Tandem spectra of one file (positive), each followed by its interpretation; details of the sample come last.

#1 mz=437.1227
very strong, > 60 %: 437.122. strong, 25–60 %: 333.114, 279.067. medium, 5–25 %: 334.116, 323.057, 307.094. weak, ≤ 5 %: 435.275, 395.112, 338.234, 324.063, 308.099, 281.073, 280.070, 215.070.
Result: Losses from the precursor: C2H2O to 395.112. Formula: undetermined. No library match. RT 277 s.

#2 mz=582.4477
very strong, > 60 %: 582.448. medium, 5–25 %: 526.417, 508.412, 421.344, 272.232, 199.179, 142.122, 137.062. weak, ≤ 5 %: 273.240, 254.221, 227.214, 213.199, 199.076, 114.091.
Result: Formula: undetermined. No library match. RT 284 s.

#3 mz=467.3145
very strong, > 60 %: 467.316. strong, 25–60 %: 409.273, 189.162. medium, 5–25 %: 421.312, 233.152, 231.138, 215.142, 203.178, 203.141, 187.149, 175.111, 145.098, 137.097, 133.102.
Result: Tentative composition C30H43O4+. Estimated probability 0.84. RT 353 s.
Annotated peaks: 467.316: C30H43O4+ (precursor) | 421.312: C29H41O2+ (CH2O2 lost) | 409.273: C27H37O3+ (C3H6O lost) | 231.138: C15H19O2+ | 215.142: C15H19O+ | 203.178: C15H23+ | 187.149: C14H19+ | 175.111: C12H15O+ | 137.097: C9H13O+ | 133.102: C10H13+

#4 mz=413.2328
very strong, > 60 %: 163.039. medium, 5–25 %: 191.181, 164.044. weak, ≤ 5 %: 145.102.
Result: Tentatively Stachybotrysin B, CC(=O)OC1CCC2(C)C(CCC(C)C23Cc2c(O)cc(CO)c(C=O)c2O3)C1(C)C or a related isomer (C25H34O6, [M+H-H2O]+). Estimated probability 0.60. RT 432 s.
Annotated peaks: 163.039: C9H7O3+ | 145.102: C11H13+
Possible structures for C25H34O6 [M+H-H2O]+ (probability): Stachybotrysin B, CC(=O)OC1CCC2(C)C(CCC(C)C23Cc2c(O)cc(CO)c(C=O)c2O3)C1(C)C (0.06) | Myrothecisin C, CC(=O)OC1CC=C2C(CCC(C)C2(C)Cc2c(O)cc(CO)c(C=O)c2O)C1(C)C (0.05) | other (0.89)

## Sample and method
Species: Ceratotherium simum simum
Instrument: maXis
Preparation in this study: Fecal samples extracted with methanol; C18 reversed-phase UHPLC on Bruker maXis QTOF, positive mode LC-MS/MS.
Run details: method: C18 UHPLC, Bruker maXis QTOF, positive mode; material: feces; extract: methanol
Title: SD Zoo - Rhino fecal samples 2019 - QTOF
Keywords: rhino, transition, fecal metabolome
Accession: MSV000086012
